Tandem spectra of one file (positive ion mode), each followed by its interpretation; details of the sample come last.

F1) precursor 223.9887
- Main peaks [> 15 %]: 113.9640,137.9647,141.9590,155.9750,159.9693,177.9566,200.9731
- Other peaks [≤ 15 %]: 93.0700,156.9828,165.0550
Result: Reads as inorganic or metal-containing ion. tR 0.6 min.

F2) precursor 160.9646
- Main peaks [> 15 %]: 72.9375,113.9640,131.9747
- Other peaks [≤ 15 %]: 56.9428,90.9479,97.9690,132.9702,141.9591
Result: Reads as inorganic or metal-containing ion. tR 0.2 min.

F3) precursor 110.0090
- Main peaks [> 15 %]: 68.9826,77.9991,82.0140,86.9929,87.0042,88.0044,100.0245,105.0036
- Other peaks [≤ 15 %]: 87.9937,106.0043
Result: Probably not a sample metabolite as such: magnesium adduct ion, MgC3H4NO2+. tR 0.3 min.

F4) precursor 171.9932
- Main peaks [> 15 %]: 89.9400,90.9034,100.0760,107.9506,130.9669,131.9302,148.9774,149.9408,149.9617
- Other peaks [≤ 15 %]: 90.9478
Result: Reads as inorganic or metal-containing ion. tR 0.6 min.

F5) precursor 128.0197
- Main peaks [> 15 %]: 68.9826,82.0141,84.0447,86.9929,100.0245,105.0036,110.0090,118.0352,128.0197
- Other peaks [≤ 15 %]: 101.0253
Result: Probably not a sample metabolite as such: magnesium adduct ion, MgC3H6NO3+. tR 0.2 min.

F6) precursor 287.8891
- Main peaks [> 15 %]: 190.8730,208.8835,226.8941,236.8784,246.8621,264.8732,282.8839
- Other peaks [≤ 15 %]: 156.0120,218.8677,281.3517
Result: Reads as inorganic or metal-containing ion. tR 0.6 min.

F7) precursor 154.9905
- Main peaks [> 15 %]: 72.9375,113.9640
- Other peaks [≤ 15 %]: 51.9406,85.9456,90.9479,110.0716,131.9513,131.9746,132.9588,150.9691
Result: Reads as inorganic or metal-containing ion. tR 0.3 min.

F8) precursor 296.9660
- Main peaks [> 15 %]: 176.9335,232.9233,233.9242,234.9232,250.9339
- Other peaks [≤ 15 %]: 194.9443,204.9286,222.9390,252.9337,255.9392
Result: Reads as inorganic or metal-containing ion. tR 0.2 min.

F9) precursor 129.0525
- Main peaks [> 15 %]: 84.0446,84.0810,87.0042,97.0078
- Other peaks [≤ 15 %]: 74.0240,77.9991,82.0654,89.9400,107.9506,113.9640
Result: By mass alone: 84.0446 C4H6NO+, 74.0240 C2H4NO2+. Possible markers: 84.0446 (glutamate or glutamine fragment). tR 0.3 min.

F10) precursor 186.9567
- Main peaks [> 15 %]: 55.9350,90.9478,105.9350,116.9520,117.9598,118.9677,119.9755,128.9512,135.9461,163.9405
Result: Reads as inorganic or metal-containing ion. tR 0.3 min.

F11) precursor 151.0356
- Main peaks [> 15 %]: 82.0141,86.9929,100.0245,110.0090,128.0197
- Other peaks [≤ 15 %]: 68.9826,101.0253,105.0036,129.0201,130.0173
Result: Probably not a sample metabolite as such: magnesium adduct ion, MgC5H7N2O2+. tR 0.2 min.

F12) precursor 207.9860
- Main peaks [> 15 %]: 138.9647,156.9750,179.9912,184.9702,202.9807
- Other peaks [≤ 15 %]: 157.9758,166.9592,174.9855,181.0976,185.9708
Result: Reads as inorganic or metal-containing ion. tR 0.2 min.

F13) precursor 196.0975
- Main peaks [> 15 %]: 55.0548 [C4H7+],96.0445 [C5H6NO+],101.0599 [C5H9O2+ (loss of C5H5NO)],196.0975 [precursor]
- Other peaks [≤ 15 %]: 83.0493 [C5H7O+],97.0479,131.9513,132.9587,155.9747,172.9780
Result: The ion is C10H14NO3+. This scan alone may not settle the call. tR 0.4 min.
Structure candidates for C10H13NO3 [M+H]+, most likely first: 5-(4-oxo-1-pyridinyl)pentanoic acid, O=C(O)CCCCn1ccc(=O)cc1 (0.13) | other (0.87)

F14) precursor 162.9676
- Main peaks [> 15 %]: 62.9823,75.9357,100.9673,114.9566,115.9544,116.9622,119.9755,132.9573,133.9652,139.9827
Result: Reads as inorganic or metal-containing ion. tR 0.2 min.

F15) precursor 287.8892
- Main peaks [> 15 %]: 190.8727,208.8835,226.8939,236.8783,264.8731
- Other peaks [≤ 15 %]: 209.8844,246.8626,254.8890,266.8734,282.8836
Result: Reads as inorganic or metal-containing ion. tR 0.1 min.

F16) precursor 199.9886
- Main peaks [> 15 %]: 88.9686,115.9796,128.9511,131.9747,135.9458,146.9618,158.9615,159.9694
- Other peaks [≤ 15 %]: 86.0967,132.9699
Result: Reads as inorganic or metal-containing ion. tR 0.1 min.

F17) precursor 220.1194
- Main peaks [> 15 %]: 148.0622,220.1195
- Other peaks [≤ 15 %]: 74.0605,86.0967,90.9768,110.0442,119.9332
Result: [M+H]+ of C10H13N5O; best candidate, uncertain: Zeatin, CC(=CCNc1nc[nH]c2ncnc1-2)CO. tR 0.3 min.

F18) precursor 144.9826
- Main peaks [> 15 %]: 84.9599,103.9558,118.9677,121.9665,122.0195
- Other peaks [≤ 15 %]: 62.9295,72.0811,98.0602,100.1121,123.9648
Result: Reads as inorganic or metal-containing ion. This scan alone may not settle the call. tR 0.1 min.

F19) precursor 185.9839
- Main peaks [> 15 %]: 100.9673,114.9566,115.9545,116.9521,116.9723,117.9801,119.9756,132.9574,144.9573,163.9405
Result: Reads as inorganic or metal-containing ion. tR 0.3 min.

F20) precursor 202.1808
- Main peaks [> 15 %]: 102.0916 [C5H12NO+],202.1809 [precursor]
- Other peaks [≤ 15 %]: 62.0605 [C2H8NO+],86.0966 [C5H12N+],114.0554,116.9751,123.1170 [C9H15+ (loss of C2H9NO2)],132.9700,160.9649,186.0765
Result: [M+H]+ of C11H23NO2; best candidate, uncertain: 4-Hydroxy-1-(2-hydroxyethyl)-2,2,6,6-tetramethylpiperidine, CC1(C)CC(O)CC(C)(C)N1CCO. tR 0.3 min.
Structure candidates for C11H23NO2 [M+H]+, most likely first: 4-Hydroxy-1-(2-hydroxyethyl)-2,2,6,6-tetramethylpiperidine, CC1(C)CC(O)CC(C)(C)N1CCO (0.57) | 1-hydroxy-2,2,6-trimethyl-6-propylpiperidin-4-ol, CCCC1(C)CC(O)CC(C)(C)N1O (0.07) | 1-(2-hydroxyethyl)-2,2,5,5-tetramethylpiperidin-4-ol, CC1(C)CN(CCO)C(C)(C)CC1O (0.06) | 2,2-diethyl-1-hydroxy-6,6-dimethylpiperidin-4-ol, CCC1(CC)CC(O)CC(C)(C)N1O (0.03) | other (0.27)

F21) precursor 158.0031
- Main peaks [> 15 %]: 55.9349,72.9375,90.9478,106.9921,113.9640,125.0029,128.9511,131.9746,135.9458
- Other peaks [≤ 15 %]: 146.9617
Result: Reads as inorganic or metal-containing ion. tR 0.1 min.

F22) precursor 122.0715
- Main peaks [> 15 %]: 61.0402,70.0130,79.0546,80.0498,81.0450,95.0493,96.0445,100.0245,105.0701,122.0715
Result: Ion formula probably C6H8N3+. tR 0.3 min.

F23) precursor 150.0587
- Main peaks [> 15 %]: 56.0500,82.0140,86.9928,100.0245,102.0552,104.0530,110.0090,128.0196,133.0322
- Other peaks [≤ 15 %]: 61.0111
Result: [M+H]+ of C5H11NO2S: Methionine, CSCCC(N)C(=O)O. Some main peaks are unassigned, so the spectrum may be mixed. tR 0.3 min.

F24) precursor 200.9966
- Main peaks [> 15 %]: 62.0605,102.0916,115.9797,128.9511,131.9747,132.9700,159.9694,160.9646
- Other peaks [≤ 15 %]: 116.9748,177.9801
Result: Reads as inorganic or metal-containing ion. tR 0.3 min.

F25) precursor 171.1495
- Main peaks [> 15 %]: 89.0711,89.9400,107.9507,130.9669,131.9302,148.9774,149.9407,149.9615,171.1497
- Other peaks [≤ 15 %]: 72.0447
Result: Ion formula probably C9H19N2O+. Some main peaks are unassigned, so the spectrum may be mixed. tR 0.3 min.

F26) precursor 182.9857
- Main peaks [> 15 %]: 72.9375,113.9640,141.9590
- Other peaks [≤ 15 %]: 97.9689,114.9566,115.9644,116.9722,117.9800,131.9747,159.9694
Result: Reads as inorganic or metal-containing ion. tR 0.2 min.

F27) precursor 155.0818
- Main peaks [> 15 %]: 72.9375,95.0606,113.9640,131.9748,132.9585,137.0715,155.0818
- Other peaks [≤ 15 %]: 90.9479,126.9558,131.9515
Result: Likely formula C7H10N2O2 ([M+H]+, ion C7H11N2O2+). Some main peaks are unassigned, so the spectrum may be mixed. tR 0.3 min.

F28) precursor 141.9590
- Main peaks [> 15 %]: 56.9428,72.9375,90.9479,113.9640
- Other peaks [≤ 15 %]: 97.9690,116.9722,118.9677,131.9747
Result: Reads as inorganic or metal-containing ion. tR 0.2 min.

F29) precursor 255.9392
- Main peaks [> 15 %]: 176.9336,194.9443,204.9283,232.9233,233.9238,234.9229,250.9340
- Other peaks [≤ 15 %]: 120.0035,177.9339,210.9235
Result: Reads as inorganic or metal-containing ion. tR 0.2 min.

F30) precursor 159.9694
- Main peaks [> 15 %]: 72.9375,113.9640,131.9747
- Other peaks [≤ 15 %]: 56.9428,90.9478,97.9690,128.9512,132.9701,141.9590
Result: Reads as inorganic or metal-containing ion. tR 0.4 min.

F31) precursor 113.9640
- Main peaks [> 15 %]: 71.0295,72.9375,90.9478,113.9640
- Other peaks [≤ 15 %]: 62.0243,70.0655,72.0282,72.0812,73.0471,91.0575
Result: Probably not a sample metabolite as such: iron adduct ion, FeC2H4NO+. tR 0.2 min.

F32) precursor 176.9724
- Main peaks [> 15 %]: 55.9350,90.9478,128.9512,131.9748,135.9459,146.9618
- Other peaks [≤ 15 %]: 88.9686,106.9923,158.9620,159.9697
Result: Reads as inorganic or metal-containing ion. tR 0.1 min.

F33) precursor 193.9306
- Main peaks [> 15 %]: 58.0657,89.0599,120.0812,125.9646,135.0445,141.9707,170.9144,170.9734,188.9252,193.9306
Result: Reads as inorganic or metal-containing ion. tR 0.5 min.

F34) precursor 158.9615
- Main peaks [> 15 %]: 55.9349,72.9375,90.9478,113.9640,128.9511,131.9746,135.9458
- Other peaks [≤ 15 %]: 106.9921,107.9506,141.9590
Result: Reads as inorganic or metal-containing ion. tR 0.1 min.

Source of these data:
Mass spectrometer: Q Exactive
Run type: blank
Method: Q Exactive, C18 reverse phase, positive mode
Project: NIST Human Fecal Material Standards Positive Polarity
